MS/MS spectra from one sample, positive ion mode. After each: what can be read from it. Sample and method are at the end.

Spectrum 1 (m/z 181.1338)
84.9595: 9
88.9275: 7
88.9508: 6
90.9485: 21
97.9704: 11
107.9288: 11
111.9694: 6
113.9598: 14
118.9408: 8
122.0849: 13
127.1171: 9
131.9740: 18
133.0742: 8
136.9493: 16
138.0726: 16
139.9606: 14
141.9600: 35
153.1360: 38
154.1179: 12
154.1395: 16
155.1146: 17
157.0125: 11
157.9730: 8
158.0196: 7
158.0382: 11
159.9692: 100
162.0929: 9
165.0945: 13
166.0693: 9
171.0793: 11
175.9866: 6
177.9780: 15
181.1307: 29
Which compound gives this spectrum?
Ion formula probably C10H17N2O+. This ion alone may not settle the call. Some main peaks are unassigned, so the spectrum may be mixed. Eluted at 1.6 min.

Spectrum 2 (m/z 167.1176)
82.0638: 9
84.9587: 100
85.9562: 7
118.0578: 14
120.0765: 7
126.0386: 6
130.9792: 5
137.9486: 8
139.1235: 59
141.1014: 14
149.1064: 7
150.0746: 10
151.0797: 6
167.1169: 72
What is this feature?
Ion formula probably C9H15N2O+. This scan alone may not settle the call. Eluted at 1.5 min.

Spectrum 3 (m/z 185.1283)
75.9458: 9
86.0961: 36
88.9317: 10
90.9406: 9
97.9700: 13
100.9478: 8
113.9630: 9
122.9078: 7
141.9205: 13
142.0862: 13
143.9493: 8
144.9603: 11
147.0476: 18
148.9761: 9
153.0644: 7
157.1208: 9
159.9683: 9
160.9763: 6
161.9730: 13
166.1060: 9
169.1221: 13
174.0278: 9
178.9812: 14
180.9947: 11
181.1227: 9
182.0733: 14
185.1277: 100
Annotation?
Ion formula C9H17N2O2+; adduct and structure open. This scan alone may not settle the call. Eluted at 1.5 min.

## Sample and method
Instrument: maXis 4G
Run details: run type: blank
Dataset: AMG Bloom Attack
